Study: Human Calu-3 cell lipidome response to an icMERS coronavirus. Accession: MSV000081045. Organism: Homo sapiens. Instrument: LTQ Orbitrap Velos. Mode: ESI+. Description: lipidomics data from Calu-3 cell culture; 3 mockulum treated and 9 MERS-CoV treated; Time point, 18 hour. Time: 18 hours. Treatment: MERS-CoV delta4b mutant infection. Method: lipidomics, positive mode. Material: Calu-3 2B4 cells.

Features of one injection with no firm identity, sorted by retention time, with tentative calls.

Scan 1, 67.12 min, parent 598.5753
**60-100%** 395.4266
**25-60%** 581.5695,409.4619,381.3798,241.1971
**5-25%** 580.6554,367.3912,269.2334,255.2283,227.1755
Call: Ion formula C37H76NO4+; adduct and structure open. A better scan would help confirm this.

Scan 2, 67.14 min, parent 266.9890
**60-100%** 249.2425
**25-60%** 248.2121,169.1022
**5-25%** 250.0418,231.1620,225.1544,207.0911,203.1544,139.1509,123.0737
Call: Likely inorganic or metal-containing ion. A better scan would help confirm this.

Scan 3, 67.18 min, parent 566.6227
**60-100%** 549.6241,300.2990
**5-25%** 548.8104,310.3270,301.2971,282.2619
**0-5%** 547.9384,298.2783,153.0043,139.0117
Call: Tentative composition C38H80NO+. A better scan would help confirm this.

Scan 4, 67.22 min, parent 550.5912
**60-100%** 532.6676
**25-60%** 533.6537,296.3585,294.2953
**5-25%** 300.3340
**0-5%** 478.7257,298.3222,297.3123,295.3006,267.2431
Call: Ion formula C37H76NO+; adduct and structure open. A better scan would help confirm this.

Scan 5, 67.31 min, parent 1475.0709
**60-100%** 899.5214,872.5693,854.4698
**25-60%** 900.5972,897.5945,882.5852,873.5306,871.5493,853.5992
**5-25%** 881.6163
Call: Tentative composition C81H154NO17P2+. This ion alone may not settle the call. Much of the strong signal is not assigned to this ion.

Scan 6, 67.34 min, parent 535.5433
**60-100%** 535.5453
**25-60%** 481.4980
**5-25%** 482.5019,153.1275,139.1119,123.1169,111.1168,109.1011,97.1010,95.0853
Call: Likely inorganic or metal-containing ion. A better scan would help confirm this.

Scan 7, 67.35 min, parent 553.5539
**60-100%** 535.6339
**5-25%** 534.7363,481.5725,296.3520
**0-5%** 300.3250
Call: Likely inorganic or metal-containing ion.

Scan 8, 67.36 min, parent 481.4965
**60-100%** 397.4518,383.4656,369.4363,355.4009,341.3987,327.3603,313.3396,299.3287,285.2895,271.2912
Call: Tentative composition C32H65O2+. A better scan would help confirm this. Much of the strong signal is not assigned to this ion.

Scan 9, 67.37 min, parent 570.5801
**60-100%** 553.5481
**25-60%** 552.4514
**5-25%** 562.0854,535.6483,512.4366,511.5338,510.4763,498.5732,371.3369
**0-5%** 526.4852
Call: Tentative composition C36H76NO3+.

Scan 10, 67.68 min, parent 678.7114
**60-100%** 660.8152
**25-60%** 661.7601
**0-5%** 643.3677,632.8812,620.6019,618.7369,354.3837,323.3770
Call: Likely inorganic or metal-containing ion.

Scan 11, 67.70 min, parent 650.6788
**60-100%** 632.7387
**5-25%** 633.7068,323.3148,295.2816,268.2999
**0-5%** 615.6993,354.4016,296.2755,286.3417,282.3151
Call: Ion formula C43H88NO2+; adduct and structure open. A better scan would help confirm this. Much of the strong signal is not assigned to this ion.

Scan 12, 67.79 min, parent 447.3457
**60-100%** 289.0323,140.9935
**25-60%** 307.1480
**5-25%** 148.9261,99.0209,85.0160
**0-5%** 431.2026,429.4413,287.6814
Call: Tentative composition C28H47O4+. A better scan would help confirm this. Much of the strong signal is not assigned to this ion.

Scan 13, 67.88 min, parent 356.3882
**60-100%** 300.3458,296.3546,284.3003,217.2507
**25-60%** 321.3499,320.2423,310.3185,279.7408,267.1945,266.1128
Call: Tentative composition C23H50NO+. Much of the strong signal is not assigned to this ion.

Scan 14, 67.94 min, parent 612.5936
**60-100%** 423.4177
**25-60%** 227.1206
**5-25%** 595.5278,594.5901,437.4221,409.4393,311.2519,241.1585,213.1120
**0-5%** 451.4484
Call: Tentative composition C38H78NO4+. A better scan would help confirm this.
Peaks: 409.4393 C28H57O+; 423.4177 C28H55O2+ (C10H23NO2 lost)

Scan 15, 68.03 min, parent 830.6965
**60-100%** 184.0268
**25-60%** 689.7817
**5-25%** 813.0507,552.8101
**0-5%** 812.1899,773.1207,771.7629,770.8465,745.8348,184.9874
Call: Tentative composition C48H97NO7P+. This ion alone may not settle the call.

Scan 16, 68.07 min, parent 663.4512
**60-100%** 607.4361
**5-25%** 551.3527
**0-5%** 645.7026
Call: Ion formula C42H64O4P+; adduct and structure open. A better scan would help confirm this. Much of the strong signal is not assigned to this ion.

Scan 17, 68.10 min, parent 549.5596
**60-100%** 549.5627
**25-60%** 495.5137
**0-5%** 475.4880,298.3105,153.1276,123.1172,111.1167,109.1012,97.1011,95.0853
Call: Tentative composition C37H73O2+.
Peaks: 95.0853 C7H11+; 97.1011 C7H13+; 109.1012 C8H13+; 111.1167 C8H15+; 123.1172 C9H15+; 153.1276 C10H17O+; 475.4880 C33H63O+ (C4H10O lost); 495.5137 C33H67O2+ (C4H6 lost); 549.5627 C37H73O2+ (precursor)

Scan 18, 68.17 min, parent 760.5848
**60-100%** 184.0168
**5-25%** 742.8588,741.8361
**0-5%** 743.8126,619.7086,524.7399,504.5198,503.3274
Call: Tentative composition C42H83NO8P+. A better scan would help confirm this.

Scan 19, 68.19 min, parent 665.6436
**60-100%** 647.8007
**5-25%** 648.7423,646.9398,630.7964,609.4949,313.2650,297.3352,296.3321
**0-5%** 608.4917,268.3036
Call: Tentative composition C43H85O4+. A better scan would help confirm this. Much of the strong signal is not assigned to this ion.

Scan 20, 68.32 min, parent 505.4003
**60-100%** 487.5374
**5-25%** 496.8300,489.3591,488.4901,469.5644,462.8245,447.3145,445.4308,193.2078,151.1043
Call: Tentative composition C30H53N2O4+. A better scan would help confirm this. Much of the strong signal is not assigned to this ion.

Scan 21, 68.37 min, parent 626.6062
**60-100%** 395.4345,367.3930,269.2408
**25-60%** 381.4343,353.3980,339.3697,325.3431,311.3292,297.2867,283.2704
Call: Tentative composition C39H80NO4+.

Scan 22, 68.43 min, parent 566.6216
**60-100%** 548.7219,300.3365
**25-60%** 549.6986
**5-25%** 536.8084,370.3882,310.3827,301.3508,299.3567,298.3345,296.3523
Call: Likely inorganic or metal-containing ion.

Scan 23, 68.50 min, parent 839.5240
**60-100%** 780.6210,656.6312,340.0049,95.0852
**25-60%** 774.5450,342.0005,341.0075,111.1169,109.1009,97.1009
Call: Small ions: 111.1169 C8H15+, 109.1009 C8H13+, 97.1009 C7H13+, 95.0852 C7H11+.

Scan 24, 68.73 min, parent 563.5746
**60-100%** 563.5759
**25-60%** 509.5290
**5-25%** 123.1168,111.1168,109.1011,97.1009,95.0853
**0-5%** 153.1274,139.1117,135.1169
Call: Tentative composition C38H75O2+. A better scan would help confirm this.
Peaks: 95.0853 C7H11+; 97.1009 C7H13+; 109.1011 C8H13+; 111.1168 C8H15+; 123.1168 C9H15+; 135.1169 C10H15+; 139.1117 C9H15O+; 153.1274 C10H17O+; 509.5290 C34H69O2+ (C4H6 lost); 563.5759 C38H75O2+ (precursor)

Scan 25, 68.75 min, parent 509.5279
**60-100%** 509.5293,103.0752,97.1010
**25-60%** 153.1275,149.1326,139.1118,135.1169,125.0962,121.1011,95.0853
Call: [M+H]+ of C34H68O2; a weak lead is Methyl Tritriacontanoate, CCCCCCCCCCCCCCCCCCCCCCCCCCCCCCCCC(=O)OC or something close to it. Class: Fatty Acyls.
Peaks: 95.0853 C7H11+; 97.1010 C7H13+; 103.0752 C5H11O2+; 121.1011 C9H13+; 125.0962 C8H13O+; 135.1169 C10H15+; 139.1118 C9H15O+; 149.1326 C11H17+; 153.1275 C10H17O+; 509.5293 C34H69O2+ (precursor)
Ranked candidates for C34H68O2 [M+H]+: Methyl Tritriacontanoate, CCCCCCCCCCCCCCCCCCCCCCCCCCCCCCCCC(=O)OC, p=0.14; decyl tetracosanoate, CCCCCCCCCCCCCCCCCCCCCCCC(=O)OCCCCCCCCCC, p=0.08; octyl hexacosanoate, CCCCCCCCCCCCCCCCCCCCCCCCCC(=O)OCCCCCCCC, p=0.06; not listed, p=0.72

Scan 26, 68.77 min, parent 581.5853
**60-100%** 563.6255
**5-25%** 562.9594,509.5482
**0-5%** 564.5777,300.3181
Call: Likely inorganic or metal-containing ion.

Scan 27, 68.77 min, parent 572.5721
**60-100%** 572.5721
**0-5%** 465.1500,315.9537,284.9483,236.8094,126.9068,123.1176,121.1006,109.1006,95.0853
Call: Ion formula C37H75NNaO+; adduct and structure open. This ion alone may not settle the call.

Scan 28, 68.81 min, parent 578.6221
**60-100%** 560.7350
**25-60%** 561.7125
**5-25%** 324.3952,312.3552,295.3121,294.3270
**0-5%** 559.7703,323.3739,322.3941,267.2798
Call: Likely inorganic or metal-containing ion.

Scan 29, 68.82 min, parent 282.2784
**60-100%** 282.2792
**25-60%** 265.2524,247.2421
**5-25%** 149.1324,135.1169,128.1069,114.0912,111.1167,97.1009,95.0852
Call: Tentatively the lipid FA 18:1 amide (C18H35NO, [M+H]+).
Peaks: 95.0852 C7H11+ (C11H25NO lost); 97.1009 C7H13+ (C11H23NO lost); 111.1167 C8H15+ (C10H21NO lost); 114.0912 C6H12NO+ (C12H24 lost); 128.1069 C7H14NO+ (C11H22 lost); 135.1169 C10H15+ (C8H21NO lost); 149.1324 C11H17+ (C7H19NO lost); 247.2421 C18H31+ (H2O + NH3 lost); 265.2524 C18H33O+ (NH3 lost); 282.2792 C18H36NO+ (precursor)

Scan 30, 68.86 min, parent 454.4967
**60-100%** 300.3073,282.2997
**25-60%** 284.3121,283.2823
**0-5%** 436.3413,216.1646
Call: Ion formula C30H64NO+; adduct and structure open. A better scan would help confirm this. Much of the strong signal is not assigned to this ion.

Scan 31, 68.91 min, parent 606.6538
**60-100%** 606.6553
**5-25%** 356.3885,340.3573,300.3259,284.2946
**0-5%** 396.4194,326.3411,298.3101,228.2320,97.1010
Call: Candidate ion formulas, none certain: C41H84NO+ 0.78. Under C41H84NO+: assigned ions: 396.4194 C26H54NO+, 356.3885 C23H50NO+, 340.3573 C22H46NO+, 326.3411 C21H44NO+, 300.3259 C19H42NO+, 298.3101 C19H40NO+, 284.2946 C18H38NO+, 228.2320 C14H30NO+, 97.1010 C7H13+.

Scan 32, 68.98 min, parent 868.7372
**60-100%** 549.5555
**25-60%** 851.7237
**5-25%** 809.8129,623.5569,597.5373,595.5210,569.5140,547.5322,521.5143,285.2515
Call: Tentative composition C55H98NO6+.

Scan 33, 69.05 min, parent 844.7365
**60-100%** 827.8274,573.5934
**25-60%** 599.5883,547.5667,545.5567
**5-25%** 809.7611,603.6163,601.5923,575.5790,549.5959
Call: Tentative composition C53H98NO6+.

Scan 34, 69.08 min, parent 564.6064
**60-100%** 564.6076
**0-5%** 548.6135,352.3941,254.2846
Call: Ion formula C38H78NO+; adduct and structure open.
